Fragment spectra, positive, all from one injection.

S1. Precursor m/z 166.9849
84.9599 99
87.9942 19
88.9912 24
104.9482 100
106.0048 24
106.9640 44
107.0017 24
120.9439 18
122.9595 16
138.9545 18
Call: Reads as inorganic or metal-containing ion. Observed at 11.6 min.

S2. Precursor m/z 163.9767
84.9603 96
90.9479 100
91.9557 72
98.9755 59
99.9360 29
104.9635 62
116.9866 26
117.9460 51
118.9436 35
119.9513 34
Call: Reads as inorganic or metal-containing ion. Observed at 11.6 min.

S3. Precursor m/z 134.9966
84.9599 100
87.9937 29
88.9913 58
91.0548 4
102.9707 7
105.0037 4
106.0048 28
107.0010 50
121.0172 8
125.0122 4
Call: Likely calcium adduct ion: CaC2H7O4+. Observed at 11.6 min.

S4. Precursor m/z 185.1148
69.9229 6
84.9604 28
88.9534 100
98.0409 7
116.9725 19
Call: Reads as inorganic or metal-containing ion. This scan alone may not settle the call. Observed at 11.6 min.

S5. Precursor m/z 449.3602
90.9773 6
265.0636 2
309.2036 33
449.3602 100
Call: Likely formula C26H50O4 ([M+Na]+, ion C26H50NaO4+). Likely class: Fatty Acyls. Observed at 11.5 min.
Possible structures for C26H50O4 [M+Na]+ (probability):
  bis(8-methylnonyl) hexanedioate, CC(C)CCCCCCCOC(=O)CCCCC(=O)OCCCCCCCC(C)C 30%
  10-O-decan-2-yl 1-O-hexyl decanedioate, CCCCCCCCC(C)OC(=O)CCCCCCCCC(=O)OCCCCCC 5%
  Dioctyl sebacate, CCCCCCCCOC(=O)CCCCCCCCC(=O)OCCCCCCCC 4%
  didecyl hexanedioate, CCCCCCCCCCOC(=O)CCCCC(=O)OCCCCCCCCCC 4%
  10-O-decan-2-yl 1-O-(4-methylpentyl) decanedioate, CCCCCCCCC(C)OC(=O)CCCCCCCCC(=O)OCCCC(C)C 4%
  not listed 53%
Peak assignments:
  449.3602 precursor
  309.2036 C16H30NaO4+

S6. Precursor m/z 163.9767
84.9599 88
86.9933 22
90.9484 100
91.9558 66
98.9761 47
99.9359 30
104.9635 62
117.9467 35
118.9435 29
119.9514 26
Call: Reads as inorganic or metal-containing ion. Observed at 11.5 min.

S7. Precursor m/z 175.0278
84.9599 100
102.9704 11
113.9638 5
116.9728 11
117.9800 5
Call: Reads as inorganic or metal-containing ion. This scan alone may not settle the call. Observed at 11.5 min.

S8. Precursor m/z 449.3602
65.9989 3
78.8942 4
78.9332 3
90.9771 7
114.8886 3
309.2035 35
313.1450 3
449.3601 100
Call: Likely formula C26H50O4 ([M+Na]+, ion C26H50NaO4+). Likely class: Fatty Acyls. This scan alone may not settle the call. Observed at 11.4 min.
Possible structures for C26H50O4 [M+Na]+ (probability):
  bis(8-methylnonyl) hexanedioate, CC(C)CCCCCCCOC(=O)CCCCC(=O)OCCCCCCCC(C)C 22%
  bis(2-propylheptyl) hexanedioate, CCCCCC(CCC)COC(=O)CCCCC(=O)OCC(CCC)CCCCC 12%
  bis(2-ethyloctyl) hexanedioate, CCCCCCC(CC)COC(=O)CCCCC(=O)OCC(CC)CCCCCC 4%
  bis(5-methyl-2-propan-2-ylhexyl) hexanedioate, CC(C)CCC(COC(=O)CCCCC(=O)OCC(CCC(C)C)C(C)C)C(C)C 4%
  not listed 58%
Peak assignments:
  449.3601 precursor
  309.2035 C16H30NaO4+

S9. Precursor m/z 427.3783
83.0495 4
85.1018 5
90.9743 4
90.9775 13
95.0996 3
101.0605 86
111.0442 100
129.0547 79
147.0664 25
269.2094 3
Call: Likely formula C26H50O4 ([M+H]+, ion C26H51O4+). Likely class: Fatty Acyls. Observed at 11.4 min.
Possible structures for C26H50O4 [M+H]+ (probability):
  bis(8-methylnonyl) hexanedioate, CC(C)CCCCCCCOC(=O)CCCCC(=O)OCCCCCCCC(C)C 21%
  didecyl hexanedioate, CCCCCCCCCCOC(=O)CCCCC(=O)OCCCCCCCCCC 8%
  bis(5-methyl-2-propan-2-ylhexyl) hexanedioate, CC(C)CCC(COC(=O)CCCCC(=O)OCC(CCC(C)C)C(C)C)C(C)C 3%
  not listed 68%
Peak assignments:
  129.0547 C6H9O3+
  111.0442 C6H7O2+
  101.0605 C5H9O2+
  85.1018 C6H13+
  83.0495 C5H7O+

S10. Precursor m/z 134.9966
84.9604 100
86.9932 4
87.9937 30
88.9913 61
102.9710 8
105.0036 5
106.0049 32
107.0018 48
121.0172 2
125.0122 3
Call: Likely calcium adduct ion: CaC2H7O4+. Observed at 11.4 min.

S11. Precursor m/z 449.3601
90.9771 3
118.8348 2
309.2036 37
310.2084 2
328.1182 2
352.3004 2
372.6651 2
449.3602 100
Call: Best ion formula, uncertain: C26H50NaO4+. This scan alone may not settle the call. Observed at 11.6 min.
Possible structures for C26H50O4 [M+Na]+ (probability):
  bis(8-methylnonyl) hexanedioate, CC(C)CCCCCCCOC(=O)CCCCC(=O)OCCCCCCCC(C)C 28%
  10-O-decan-2-yl 1-O-hexyl decanedioate, CCCCCCCCC(C)OC(=O)CCCCCCCCC(=O)OCCCCCC 4%
  Dioctyl sebacate, CCCCCCCCOC(=O)CCCCCCCCC(=O)OCCCCCCCC 3%
  didecyl hexanedioate, CCCCCCCCCCOC(=O)CCCCC(=O)OCCCCCCCCCC 3%
  10-O-decan-2-yl 1-O-(4-methylpentyl) decanedioate, CCCCCCCCC(C)OC(=O)CCCCCCCCC(=O)OCCCC(C)C 3%
  not listed 59%
Peak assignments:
  449.3602 precursor
  309.2036 C16H30NaO4+

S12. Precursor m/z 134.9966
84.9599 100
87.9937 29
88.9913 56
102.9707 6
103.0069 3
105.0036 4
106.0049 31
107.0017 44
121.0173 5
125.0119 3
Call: Likely calcium adduct ion: CaC2H7O4+. Observed at 11.7 min.

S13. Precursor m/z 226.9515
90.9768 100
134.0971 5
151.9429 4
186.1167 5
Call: Reads as inorganic or metal-containing ion. Observed at 11.6 min.

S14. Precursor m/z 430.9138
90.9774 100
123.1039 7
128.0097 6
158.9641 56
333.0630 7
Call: Reads as inorganic or metal-containing ion. Observed at 11.7 min.

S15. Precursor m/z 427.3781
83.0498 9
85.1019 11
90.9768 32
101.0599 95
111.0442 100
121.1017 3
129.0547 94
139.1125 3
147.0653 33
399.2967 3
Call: Likely formula C26H50O4 ([M+H]+, ion C26H51O4+). Likely class: Fatty Acyls. Observed at 11.6 min.
Possible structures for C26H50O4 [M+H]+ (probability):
  bis(8-methylnonyl) hexanedioate, CC(C)CCCCCCCOC(=O)CCCCC(=O)OCCCCCCCC(C)C 21%
  didecyl hexanedioate, CCCCCCCCCCOC(=O)CCCCC(=O)OCCCCCCCCCC 8%
  bis(5-methyl-2-propan-2-ylhexyl) hexanedioate, CC(C)CCC(COC(=O)CCCCC(=O)OCC(CCC(C)C)C(C)C)C(C)C 3%
  not listed 68%
Peak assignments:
  147.0653 C6H11O4+
  129.0547 C6H9O3+
  111.0442 C6H7O2+
  101.0599 C5H9O2+
  85.1019 C6H13+
  83.0498 C5H7O+

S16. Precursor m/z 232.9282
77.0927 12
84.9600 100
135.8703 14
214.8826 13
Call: Reads as inorganic or metal-containing ion. Observed at 11.6 min.

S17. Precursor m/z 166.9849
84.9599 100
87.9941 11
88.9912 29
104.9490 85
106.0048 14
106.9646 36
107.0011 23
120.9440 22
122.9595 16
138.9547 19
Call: Reads as inorganic or metal-containing ion. Observed at 11.6 min.

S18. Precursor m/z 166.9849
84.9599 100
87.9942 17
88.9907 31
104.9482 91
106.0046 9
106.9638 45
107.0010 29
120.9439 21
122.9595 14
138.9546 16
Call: Reads as inorganic or metal-containing ion. Observed at 11.5 min.

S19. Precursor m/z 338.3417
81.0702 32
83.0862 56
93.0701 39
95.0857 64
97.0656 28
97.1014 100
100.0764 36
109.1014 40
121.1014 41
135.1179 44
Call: Likely formula C22H43NO ([M+H]+, ion C22H44NO+). Likely class: Fatty Acyls. Observed at 11.4 min.
Peak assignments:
  121.1014 C9H13+
  109.1014 C8H13+
  100.0764 C5H10NO+
  97.1014 C7H13+
  97.0656 C6H9O+
  95.0857 C7H11+
  93.0701 C7H9+
  83.0862 C6H11+
  81.0702 C6H9+

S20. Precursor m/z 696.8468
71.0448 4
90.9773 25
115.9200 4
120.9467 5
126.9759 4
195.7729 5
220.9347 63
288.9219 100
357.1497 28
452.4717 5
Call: Reads as inorganic or metal-containing ion. Observed at 11.4 min.

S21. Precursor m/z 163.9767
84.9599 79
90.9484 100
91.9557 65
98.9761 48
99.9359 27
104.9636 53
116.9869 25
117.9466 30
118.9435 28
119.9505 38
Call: Reads as inorganic or metal-containing ion. Observed at 11.7 min.

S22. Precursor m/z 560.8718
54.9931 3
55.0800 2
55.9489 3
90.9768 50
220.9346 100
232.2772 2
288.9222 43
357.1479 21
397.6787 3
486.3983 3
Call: Reads as inorganic or metal-containing ion. Observed at 11.4 min.

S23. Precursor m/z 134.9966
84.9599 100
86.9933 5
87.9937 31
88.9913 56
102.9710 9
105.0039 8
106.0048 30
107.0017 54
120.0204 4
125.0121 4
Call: Likely calcium adduct ion: CaC2H7O4+. Observed at 11.5 min.

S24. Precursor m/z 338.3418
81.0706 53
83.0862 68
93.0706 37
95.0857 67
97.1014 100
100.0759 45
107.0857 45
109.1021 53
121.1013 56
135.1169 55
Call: Likely formula C22H43NO ([M+H]+, ion C22H44NO+). Likely class: Fatty Acyls. Observed at 11.7 min.
Peak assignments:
  135.1169 C10H15+
  121.1013 C9H13+
  109.1021 C8H13+
  107.0857 C8H11+
  100.0759 C5H10NO+
  97.1014 C7H13+
  95.0857 C7H11+
  93.0706 C7H9+
  83.0862 C6H11+
  81.0706 C6H9+

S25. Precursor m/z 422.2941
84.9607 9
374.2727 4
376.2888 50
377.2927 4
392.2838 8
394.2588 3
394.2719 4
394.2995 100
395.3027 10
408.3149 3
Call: Neutral losses: CO to 394.2995, CH2O2 to 376.2888. Formula candidates: C21H44NO5S+ (60% of fragment height). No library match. Observed at 11.6 min.

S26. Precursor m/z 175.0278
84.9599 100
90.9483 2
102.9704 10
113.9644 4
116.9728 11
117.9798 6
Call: Reads as inorganic or metal-containing ion. Observed at 11.6 min.

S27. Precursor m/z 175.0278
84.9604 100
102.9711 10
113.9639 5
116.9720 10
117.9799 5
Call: Reads as inorganic or metal-containing ion. This scan alone may not settle the call. Observed at 11.4 min.

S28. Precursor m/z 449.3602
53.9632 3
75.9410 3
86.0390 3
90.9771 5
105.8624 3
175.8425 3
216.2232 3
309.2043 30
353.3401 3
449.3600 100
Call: Likely formula C26H50O4 ([M+Na]+, ion C26H50NaO4+). Likely class: Fatty Acyls. This scan alone may not settle the call. Observed at 11.7 min.
Possible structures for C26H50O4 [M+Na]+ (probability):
  bis(8-methylnonyl) hexanedioate, CC(C)CCCCCCCOC(=O)CCCCC(=O)OCCCCCCCC(C)C 22%
  bis(2-propylheptyl) hexanedioate, CCCCCC(CCC)COC(=O)CCCCC(=O)OCC(CCC)CCCCC 12%
  bis(2-ethyloctyl) hexanedioate, CCCCCCC(CC)COC(=O)CCCCC(=O)OCC(CC)CCCCCC 4%
  bis(5-methyl-2-propan-2-ylhexyl) hexanedioate, CC(C)CCC(COC(=O)CCCCC(=O)OCC(CCC(C)C)C(C)C)C(C)C 4%
  not listed 58%
Peak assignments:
  449.3600 precursor
  309.2043 C16H30NaO4+

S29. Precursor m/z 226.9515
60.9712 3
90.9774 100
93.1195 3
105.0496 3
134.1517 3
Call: Reads as inorganic or metal-containing ion. Observed at 11.4 min.

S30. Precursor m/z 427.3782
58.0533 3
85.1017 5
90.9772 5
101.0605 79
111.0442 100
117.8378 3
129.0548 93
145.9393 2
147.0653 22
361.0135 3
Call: Likely formula C26H50O4 ([M+H]+, ion C26H51O4+). Likely class: Fatty Acyls. Observed at 11.5 min.
Possible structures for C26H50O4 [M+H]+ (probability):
  bis(8-methylnonyl) hexanedioate, CC(C)CCCCCCCOC(=O)CCCCC(=O)OCCCCCCCC(C)C 21%
  didecyl hexanedioate, CCCCCCCCCCOC(=O)CCCCC(=O)OCCCCCCCCCC 8%
  bis(5-methyl-2-propan-2-ylhexyl) hexanedioate, CC(C)CCC(COC(=O)CCCCC(=O)OCC(CCC(C)C)C(C)C)C(C)C 3%
  not listed 68%
Peak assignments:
  147.0653 C6H11O4+
  129.0548 C6H9O3+
  111.0442 C6H7O2+
  101.0605 C5H9O2+
  85.1017 C6H13+

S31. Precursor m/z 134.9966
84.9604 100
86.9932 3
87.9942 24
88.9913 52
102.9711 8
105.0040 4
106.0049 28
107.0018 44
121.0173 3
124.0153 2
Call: Likely calcium adduct ion: CaC2H7O4+. Observed at 11.5 min.

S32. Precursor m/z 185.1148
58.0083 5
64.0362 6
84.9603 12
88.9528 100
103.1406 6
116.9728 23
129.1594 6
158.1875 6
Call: Reads as inorganic or metal-containing ion. Observed at 11.7 min.

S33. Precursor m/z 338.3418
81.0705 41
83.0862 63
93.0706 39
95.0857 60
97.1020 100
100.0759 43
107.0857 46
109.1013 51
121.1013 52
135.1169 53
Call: Likely formula C22H43NO ([M+H]+, ion C22H44NO+). Observed at 11.5 min.
Peak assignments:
  135.1169 C10H15+
  121.1013 C9H13+
  109.1013 C8H13+
  107.0857 C8H11+
  100.0759 C5H10NO+
  97.1020 C7H13+
  95.0857 C7H11+
  93.0706 C7H9+
  83.0862 C6H11+
  81.0705 C6H9+

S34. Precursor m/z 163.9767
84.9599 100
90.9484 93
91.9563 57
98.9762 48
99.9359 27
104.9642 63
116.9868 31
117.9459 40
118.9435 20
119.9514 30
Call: Reads as inorganic or metal-containing ion. Observed at 11.5 min.

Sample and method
Mass spectrometer: Thermo Fusion
This injection: run type: blank
Project: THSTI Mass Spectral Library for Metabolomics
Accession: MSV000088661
